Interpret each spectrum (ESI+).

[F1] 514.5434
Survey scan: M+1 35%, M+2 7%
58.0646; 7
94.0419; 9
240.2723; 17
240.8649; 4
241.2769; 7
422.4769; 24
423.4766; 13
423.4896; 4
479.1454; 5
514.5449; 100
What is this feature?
Neutral losses: C3H9NO2 to 423.4766. Small ions: 58.0646 C3H8N+. It comes off at 14.8 min. Energy setting: 15.

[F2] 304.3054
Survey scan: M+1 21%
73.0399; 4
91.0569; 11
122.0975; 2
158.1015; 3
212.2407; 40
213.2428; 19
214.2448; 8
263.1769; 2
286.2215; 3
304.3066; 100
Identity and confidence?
Small ions: 73.0399 C2H5N2O+. It comes off at 14.8 min. Energy setting: 15.

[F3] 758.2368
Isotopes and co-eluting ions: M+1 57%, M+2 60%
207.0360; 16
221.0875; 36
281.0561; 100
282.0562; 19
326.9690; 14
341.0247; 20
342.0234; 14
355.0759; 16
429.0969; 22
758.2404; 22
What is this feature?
Formula candidates: C29H44NO22+, score 0.21. It comes off at 14.8 min. Energy setting: 15.

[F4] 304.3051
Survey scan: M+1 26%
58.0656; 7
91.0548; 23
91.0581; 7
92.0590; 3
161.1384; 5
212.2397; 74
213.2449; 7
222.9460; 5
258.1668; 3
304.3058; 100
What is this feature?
Small ions: 161.1384 C6H17N4O+, 58.0656 C3H8N+. It comes off at 14.8 min. Energy setting: 15.

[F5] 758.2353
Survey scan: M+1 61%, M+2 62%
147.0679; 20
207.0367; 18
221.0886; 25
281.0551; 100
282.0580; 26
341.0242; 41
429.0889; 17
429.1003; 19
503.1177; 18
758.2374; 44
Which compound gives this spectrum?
Formula candidates: C29H44NO22+, score 0.27. It comes off at 14.8 min. Energy setting: 15.

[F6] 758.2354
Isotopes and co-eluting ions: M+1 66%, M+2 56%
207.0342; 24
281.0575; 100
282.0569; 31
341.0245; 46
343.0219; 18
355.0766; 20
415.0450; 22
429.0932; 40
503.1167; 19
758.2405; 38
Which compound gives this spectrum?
Formula candidates: C29H44NO22+, score 0.26. It comes off at 14.9 min. Energy setting: 15.

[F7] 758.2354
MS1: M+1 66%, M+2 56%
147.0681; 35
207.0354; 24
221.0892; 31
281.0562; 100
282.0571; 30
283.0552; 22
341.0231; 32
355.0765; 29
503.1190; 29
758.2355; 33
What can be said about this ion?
Formula candidates: C29H44NO22+, score 0.25; C47H36NO9+, score 0.23. It comes off at 14.9 min. Energy setting: 15.

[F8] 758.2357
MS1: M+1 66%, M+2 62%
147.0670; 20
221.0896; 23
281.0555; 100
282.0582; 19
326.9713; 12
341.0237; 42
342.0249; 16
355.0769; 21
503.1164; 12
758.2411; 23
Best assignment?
Formula candidates: C40H41NO12P+, score 0.31. It comes off at 14.9 min. Energy setting: 15.

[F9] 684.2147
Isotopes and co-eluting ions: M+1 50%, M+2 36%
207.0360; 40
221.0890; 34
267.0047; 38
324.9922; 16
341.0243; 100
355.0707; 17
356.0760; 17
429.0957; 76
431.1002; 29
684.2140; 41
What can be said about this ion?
Formula candidates: C30H38NO17+, score 0.20. It comes off at 14.9 min. Energy setting: 15.

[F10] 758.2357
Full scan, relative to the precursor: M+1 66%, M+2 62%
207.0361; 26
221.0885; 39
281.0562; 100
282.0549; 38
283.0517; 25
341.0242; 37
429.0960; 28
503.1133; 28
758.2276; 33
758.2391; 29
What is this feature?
Formula candidates: C29H44NO22+, score 0.26. It comes off at 14.9 min. Energy setting: 15.

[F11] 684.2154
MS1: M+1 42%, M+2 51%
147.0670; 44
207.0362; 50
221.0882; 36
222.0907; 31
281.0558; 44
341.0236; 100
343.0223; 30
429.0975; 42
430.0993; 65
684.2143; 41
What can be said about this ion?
Formula candidates: C30H38NO17+, score 0.20. It comes off at 15.0 min. Energy setting: 15.

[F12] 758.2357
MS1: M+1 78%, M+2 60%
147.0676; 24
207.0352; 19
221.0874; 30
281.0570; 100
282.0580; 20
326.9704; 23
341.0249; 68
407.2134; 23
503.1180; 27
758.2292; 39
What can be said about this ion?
No confident match or formula. It comes off at 15.0 min. Energy setting: 15.

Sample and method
Mass spectrometer: Waters SYNAPT G2-S
